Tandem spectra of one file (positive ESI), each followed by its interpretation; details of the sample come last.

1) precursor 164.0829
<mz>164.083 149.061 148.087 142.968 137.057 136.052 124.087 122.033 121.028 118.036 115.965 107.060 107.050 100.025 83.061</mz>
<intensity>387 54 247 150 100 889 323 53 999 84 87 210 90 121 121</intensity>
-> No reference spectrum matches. Ranked ion formulas (unconfirmed): C8H10N3O+, score 0.20. Precursor loses C2H4 to 136.052. RT = 5.0 min

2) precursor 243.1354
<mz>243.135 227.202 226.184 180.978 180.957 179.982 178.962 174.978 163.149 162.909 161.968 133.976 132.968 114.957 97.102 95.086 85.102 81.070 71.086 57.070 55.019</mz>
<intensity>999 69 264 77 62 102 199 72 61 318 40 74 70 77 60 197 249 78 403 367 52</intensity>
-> Tentatively 1-(4-ethoxyphenyl)-4-methylpentan-1-one, CCOc1ccc(C(=O)CCC(C)C)cc1 (C14H20O2, [M+Na]+). Class: Organooxygen compounds. This ion alone may not settle the call. RT = 5.1 min

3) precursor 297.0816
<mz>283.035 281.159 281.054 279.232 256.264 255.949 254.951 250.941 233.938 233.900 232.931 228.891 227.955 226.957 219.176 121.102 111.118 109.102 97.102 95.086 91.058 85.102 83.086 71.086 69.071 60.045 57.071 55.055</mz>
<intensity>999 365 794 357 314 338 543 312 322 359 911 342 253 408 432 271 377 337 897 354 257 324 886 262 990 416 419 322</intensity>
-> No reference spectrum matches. No confident formula. RT = 5.0 min

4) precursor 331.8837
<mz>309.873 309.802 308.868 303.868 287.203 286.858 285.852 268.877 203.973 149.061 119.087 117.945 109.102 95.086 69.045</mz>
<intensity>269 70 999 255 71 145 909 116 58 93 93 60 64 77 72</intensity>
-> Reads as inorganic or metal-containing ion. RT = 5.1 min

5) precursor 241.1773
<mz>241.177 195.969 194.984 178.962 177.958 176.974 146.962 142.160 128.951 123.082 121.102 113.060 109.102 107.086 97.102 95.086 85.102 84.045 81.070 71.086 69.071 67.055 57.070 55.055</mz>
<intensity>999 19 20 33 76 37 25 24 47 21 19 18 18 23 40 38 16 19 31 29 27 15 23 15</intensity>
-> The ion is C12H26NaO3+. This ion alone may not settle the call. RT = 4.9 min

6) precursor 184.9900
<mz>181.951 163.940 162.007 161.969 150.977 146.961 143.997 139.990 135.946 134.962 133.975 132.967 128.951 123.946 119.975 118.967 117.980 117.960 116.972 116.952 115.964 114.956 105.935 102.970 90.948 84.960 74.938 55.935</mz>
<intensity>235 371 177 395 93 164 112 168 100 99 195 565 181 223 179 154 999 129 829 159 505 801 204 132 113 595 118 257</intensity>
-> Reads as inorganic or metal-containing ion. RT = 4.9 min

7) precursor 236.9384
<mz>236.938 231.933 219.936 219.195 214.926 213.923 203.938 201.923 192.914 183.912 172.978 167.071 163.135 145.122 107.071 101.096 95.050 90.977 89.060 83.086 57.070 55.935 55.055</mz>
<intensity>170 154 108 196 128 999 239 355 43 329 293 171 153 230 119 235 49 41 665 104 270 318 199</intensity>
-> Reads as inorganic or metal-containing ion. A better scan would help confirm this. RT = 4.9 min

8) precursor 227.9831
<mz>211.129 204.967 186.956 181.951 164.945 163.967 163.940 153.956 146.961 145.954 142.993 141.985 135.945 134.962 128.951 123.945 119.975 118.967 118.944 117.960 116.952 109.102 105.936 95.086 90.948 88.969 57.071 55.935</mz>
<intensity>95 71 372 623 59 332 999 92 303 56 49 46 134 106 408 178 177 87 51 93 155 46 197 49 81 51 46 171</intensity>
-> Reads as inorganic or metal-containing ion. RT = 5.0 min

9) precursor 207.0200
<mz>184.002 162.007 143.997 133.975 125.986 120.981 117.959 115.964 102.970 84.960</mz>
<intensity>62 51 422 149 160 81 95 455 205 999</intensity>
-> Reads as inorganic or metal-containing ion. RT = 5.1 min

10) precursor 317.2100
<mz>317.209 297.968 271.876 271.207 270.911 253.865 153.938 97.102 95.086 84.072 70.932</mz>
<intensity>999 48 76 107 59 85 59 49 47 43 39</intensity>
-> Peaks explained: 271.207 C19H27O+, 97.102 C7H13+, 95.086 C7H11+. Best ion formula, uncertain: C20H29O3+. RT = 5.1 min

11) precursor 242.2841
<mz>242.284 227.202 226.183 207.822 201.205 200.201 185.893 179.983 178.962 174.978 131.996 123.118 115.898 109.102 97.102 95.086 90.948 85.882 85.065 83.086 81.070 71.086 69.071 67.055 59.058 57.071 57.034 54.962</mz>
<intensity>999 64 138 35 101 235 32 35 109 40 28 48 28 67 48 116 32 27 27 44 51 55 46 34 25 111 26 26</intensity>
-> Main product ions: 97.102 C7H13+, 83.086 C6H11+, 71.086 C5H11+, 69.071 C5H9+, 57.071 C4H9+. Best ion formula, uncertain: C16H36N+. RT = 5.0 min

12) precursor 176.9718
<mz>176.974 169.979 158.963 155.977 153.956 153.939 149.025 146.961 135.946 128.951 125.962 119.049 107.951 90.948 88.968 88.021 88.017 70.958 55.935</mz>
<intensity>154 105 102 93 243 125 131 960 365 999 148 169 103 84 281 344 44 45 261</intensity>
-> Reads as inorganic or metal-containing ion. RT = 4.9 min

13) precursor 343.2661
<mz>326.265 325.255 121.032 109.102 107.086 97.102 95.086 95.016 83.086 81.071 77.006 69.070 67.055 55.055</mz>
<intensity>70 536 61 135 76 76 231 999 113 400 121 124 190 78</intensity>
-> Best ion formula, uncertain: C20H39O2S+. RT = 4.9 min.
Ranked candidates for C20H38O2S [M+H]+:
  0.16 CCCCCC=CCC=CCCCCCCCCS(=O)CCO (in silico)
  0.84 none of these

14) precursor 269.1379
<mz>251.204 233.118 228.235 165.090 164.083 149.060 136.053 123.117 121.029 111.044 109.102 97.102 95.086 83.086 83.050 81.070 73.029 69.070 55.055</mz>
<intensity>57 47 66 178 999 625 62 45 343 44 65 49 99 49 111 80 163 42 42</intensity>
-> Peaks explained: 149.060 C9H9O2+, 121.029 C7H5O2+, 83.050 C5H7O+, 73.029 C3H5O2+. Best ion formula, uncertain: C14H21O5+. RT = 5.0 min

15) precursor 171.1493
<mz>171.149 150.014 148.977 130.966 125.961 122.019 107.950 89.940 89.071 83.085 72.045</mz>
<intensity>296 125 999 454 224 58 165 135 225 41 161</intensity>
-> Fragments: 89.071 C3H9N2O+, 83.085 C6H11+, 72.045 C3H6NO+. Best ion formula, uncertain: C9H19N2O+. Much of the strong signal is not assigned to this ion. RT = 4.9 min

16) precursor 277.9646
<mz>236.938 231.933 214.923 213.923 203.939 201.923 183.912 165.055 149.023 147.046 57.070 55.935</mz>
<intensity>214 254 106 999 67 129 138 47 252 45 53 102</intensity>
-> Reads as inorganic or metal-containing ion. RT = 5.0 min

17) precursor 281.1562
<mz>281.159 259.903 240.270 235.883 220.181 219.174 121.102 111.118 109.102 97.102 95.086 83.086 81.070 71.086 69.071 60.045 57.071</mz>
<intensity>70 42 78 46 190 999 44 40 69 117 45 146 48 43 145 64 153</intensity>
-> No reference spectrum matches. Ranked ion formulas (unconfirmed): C16H25O2S+, score 0.73. RT = 5.0 min

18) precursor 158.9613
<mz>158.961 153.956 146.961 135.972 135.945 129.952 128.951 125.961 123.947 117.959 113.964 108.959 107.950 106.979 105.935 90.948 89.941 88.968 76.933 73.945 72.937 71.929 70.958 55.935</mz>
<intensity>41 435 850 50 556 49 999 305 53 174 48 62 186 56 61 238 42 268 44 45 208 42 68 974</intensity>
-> Reads as inorganic or metal-containing ion. RT = 4.8 min

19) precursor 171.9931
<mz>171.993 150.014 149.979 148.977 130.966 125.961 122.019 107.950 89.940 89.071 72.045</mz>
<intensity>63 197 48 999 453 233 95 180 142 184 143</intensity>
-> Reads as inorganic or metal-containing ion. RT = 4.9 min

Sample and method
Acquired on: Q Exactive
Preparation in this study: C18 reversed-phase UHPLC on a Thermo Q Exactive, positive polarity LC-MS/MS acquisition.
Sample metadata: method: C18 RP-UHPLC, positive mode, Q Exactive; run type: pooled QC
Project: ONR HumanStudy
Tags: Sleep
Accession: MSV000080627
